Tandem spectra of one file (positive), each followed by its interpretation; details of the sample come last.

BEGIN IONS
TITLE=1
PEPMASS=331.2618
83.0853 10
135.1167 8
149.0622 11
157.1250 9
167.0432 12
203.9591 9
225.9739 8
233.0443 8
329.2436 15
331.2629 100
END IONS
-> Ion formula C20H36NaO2+; adduct and structure open. Another ion of the same compound would help confirm this. Observed at 69 s.

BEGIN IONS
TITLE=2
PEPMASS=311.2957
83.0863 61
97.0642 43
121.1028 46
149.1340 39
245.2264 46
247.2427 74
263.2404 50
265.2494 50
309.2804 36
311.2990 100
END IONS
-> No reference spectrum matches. No formula scored well. Low-mass fragments fit 83.0863 C6H11+. Observed at 66 s.

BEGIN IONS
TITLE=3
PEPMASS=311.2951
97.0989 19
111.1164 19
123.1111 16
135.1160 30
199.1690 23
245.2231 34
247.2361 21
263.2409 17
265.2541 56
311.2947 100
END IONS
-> Likely formula C20H38O2 ([M+H]+, ion C20H39O2+). Observed at 72 s.

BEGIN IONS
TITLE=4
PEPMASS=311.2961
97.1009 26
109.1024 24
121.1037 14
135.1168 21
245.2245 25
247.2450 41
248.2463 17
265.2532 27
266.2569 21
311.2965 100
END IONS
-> Tentative composition C20H39O2+. Observed at 68 s.

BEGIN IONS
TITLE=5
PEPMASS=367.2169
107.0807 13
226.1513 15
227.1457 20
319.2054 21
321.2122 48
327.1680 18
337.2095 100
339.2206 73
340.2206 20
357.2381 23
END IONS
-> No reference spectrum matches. No formula scored well. Losses from the precursor: CO to 339.2206, CH2O2 to 321.2122. Observed at 71 s.

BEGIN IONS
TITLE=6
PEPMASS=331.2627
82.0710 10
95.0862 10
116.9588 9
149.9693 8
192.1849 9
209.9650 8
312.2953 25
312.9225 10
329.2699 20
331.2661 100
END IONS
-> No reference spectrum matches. No formula scored well. Low-mass fragments fit 95.0862 C7H11+. Observed at 75 s.

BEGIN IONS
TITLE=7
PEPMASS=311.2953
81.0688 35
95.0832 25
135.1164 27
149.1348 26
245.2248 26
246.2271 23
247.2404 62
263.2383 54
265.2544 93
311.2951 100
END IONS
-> Likely formula C20H38O2 ([M+H]+, ion C20H39O2+). (p = 0.77). Observed at 75 s.
Annotated peaks: 81.0688 = C6H9+; 135.1164 = C10H15+; 245.2248 = C18H29+ (loss of C2H10O2); 247.2404 = C18H31+ (loss of C2H8O2); 263.2383 = C18H31O+ (loss of C2H8O); 265.2544 = C18H33O+ (loss of C2H6O); 311.2951 = precursor

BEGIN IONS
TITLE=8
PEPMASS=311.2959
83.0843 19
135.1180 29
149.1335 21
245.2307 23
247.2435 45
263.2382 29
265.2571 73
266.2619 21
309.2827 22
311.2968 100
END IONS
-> Ion formula C20H39O2+; adduct and structure open. Likely class: Fatty Acyls. (p = 1.00). Observed at 65 s.
Annotated peaks: 83.0843 = C6H11+; 135.1180 = C10H15+; 149.1335 = C11H17+; 247.2435 = C18H31+ (loss of C2H8O2); 263.2382 = C18H31O+ (loss of C2H8O); 311.2968 = precursor

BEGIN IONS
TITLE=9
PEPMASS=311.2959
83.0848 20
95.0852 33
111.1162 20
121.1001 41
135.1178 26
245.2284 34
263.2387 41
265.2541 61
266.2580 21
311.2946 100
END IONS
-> Probably FA 18:1 ethyl ester, C20H38O2, as [M+H]+. (p = 0.86). Observed at 80 s.
Annotated peaks: 83.0848 = C6H11+; 95.0852 = C7H11+; 111.1162 = C8H15+; 121.1001 = C9H13+; 135.1178 = C10H15+; 245.2284 = C18H29+ (loss of C2H10O2); 263.2387 = C18H31O+ (loss of C2H8O); 265.2541 = C18H33O+ (loss of C2H6O); 311.2946 = precursor

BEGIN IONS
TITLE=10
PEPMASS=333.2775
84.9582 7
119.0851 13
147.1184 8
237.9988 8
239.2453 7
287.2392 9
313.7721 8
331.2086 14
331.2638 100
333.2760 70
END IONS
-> Ion formula C20H38NaO2+; adduct and structure open. Another ion of the same compound would help confirm this. Observed at 74 s.

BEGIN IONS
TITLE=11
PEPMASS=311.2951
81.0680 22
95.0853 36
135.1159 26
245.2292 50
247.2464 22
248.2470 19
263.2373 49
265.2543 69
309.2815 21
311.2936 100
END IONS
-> Probably FA 18:1 ethyl ester, C20H38O2, as [M+H]+. Observed at 79 s.

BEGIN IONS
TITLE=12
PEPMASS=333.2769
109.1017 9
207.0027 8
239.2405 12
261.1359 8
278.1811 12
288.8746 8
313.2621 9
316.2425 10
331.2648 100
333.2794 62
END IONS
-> Ion formula C20H38NaO2+; adduct and structure open. Another ion of the same compound would help confirm this. Much of the strong signal is not assigned to this ion. Observed at 71 s.

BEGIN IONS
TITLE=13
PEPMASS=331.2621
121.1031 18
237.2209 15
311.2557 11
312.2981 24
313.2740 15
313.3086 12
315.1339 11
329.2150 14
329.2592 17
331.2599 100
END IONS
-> Tentative composition C20H36NaO2+. Another ion of the same compound would help confirm this. Observed at 82 s.

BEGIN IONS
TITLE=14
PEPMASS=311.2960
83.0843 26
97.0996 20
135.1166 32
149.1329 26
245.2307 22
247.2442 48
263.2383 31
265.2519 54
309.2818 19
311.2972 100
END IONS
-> Probably FA 18:1 ethyl ester, C20H38O2, as [M+H]+. (p = 0.87). Observed at 76 s.
Annotated peaks: 83.0843 = C6H11+; 97.0996 = C7H13+; 135.1166 = C10H15+; 149.1329 = C11H17+; 247.2442 = C18H31+ (loss of C2H8O2); 263.2383 = C18H31O+ (loss of C2H8O); 265.2519 = C18H33O+ (loss of C2H6O); 311.2972 = precursor

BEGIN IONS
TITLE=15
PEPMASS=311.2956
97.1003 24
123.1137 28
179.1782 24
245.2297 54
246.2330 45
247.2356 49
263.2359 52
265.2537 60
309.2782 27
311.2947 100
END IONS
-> Probably FA 18:1 ethyl ester, C20H38O2, as [M+H]+. (p = 0.74). Observed at 81 s.
Annotated peaks: 97.1003 = C7H13+; 179.1782 = C13H23+; 263.2359 = C18H31O+ (loss of C2H8O); 265.2537 = C18H33O+ (loss of C2H6O); 311.2947 = precursor

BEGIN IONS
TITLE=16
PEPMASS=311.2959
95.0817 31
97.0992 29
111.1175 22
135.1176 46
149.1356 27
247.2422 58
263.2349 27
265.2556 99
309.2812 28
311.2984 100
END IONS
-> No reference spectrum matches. No formula scored well. Losses from the precursor: C2H6O to 265.2556. Low-mass fragments fit 111.1175 C8H15+. Observed at 78 s.

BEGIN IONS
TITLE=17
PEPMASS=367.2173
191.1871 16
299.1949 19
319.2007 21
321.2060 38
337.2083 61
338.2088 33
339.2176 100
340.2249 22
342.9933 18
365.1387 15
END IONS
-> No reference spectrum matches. No formula scored well. Losses from the precursor: CH2O to 337.2083, C6H8O6 to 191.1871. Observed at 78 s.

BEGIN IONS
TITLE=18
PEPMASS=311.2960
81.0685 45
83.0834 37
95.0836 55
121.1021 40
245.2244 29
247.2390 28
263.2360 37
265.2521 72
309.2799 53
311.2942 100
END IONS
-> Likely formula C20H38O2 ([M+H]+, ion C20H39O2+). Observed at 71 s.

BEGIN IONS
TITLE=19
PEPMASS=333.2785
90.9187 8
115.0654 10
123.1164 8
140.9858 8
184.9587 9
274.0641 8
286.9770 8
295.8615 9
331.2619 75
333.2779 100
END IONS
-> Ion formula C20H38NaO2+; adduct and structure open. Another ion of the same compound would help confirm this. Observed at 68 s.

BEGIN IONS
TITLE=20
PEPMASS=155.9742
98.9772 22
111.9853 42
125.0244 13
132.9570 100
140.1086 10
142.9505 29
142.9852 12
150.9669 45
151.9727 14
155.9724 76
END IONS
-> Reads as inorganic or metal-containing ion. (p = 0.80). Observed at 84 s.

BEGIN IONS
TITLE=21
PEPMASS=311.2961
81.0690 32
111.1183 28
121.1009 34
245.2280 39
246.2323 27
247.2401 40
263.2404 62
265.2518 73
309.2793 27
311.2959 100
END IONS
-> Probably FA 18:1 ethyl ester, C20H38O2, as [M+H]+. (p = 0.87). Observed at 83 s.
Annotated peaks: 81.0690 = C6H9+; 111.1183 = C8H15+; 121.1009 = C9H13+; 245.2280 = C18H29+ (loss of C2H10O2); 247.2401 = C18H31+ (loss of C2H8O2); 265.2518 = C18H33O+ (loss of C2H6O); 311.2959 = precursor

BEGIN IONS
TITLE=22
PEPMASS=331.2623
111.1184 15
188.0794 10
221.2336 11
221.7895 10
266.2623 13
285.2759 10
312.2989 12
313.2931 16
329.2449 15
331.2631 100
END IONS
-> Tentative composition C20H36NaO2+. Another ion of the same compound would help confirm this. Observed at 72 s.

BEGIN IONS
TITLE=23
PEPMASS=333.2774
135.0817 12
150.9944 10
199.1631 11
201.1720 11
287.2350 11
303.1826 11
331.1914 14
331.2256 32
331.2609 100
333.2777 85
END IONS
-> Tentative composition C22H37O2+. This scan alone may not settle the call. Observed at 70 s.

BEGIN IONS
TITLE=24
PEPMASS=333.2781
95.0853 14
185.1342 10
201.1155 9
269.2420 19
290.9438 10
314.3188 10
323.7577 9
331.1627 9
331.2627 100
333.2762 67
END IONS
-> Tentative composition C20H38NaO2+. Another ion of the same compound would help confirm this. Observed at 60 s.

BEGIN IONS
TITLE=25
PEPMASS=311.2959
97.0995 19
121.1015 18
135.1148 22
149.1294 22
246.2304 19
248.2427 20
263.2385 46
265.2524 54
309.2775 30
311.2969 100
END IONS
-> Probably FA 18:1 ethyl ester, C20H38O2, as [M+H]+. Observed at 70 s.

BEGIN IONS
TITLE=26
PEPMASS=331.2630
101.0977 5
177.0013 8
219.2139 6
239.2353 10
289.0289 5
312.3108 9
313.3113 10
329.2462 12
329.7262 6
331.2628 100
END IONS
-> Tentative composition C20H36NaO2+. Another ion of the same compound would help confirm this. Observed at 76 s.

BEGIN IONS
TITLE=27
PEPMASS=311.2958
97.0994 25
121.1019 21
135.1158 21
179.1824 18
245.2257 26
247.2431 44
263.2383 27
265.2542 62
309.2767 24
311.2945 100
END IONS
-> Probably FA 18:1 ethyl ester, C20H38O2, as [M+H]+. (p = 0.89). Observed at 77 s.
Annotated peaks: 97.0994 = C7H13+; 121.1019 = C9H13+; 135.1158 = C10H15+; 245.2257 = C18H29+ (loss of C2H10O2); 247.2431 = C18H31+ (loss of C2H8O2); 263.2383 = C18H31O+ (loss of C2H8O); 265.2542 = C18H33O+ (loss of C2H6O); 311.2945 = precursor

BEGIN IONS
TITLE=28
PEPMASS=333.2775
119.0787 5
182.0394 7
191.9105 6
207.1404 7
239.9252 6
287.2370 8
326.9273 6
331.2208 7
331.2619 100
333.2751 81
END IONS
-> Ion formula C20H38NaO2+; adduct and structure open. Another ion of the same compound would help confirm this. Observed at 63 s.

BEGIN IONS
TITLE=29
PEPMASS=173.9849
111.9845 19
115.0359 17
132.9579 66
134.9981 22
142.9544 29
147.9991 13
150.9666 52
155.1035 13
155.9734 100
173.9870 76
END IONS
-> Reads as inorganic or metal-containing ion. (p = 0.80). Observed at 83 s.

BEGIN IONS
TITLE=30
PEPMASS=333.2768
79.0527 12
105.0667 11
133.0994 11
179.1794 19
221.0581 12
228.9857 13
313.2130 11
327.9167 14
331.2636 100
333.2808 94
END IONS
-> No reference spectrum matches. Tentative formulas, best first: C22H37O2+ (score 0.31, explains 43%). Observed at 67 s.

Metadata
Acquired on: maXis
Sample metadata: run type: blank; method: reverse phase C18, ESI positive, maXis Impact HD
Data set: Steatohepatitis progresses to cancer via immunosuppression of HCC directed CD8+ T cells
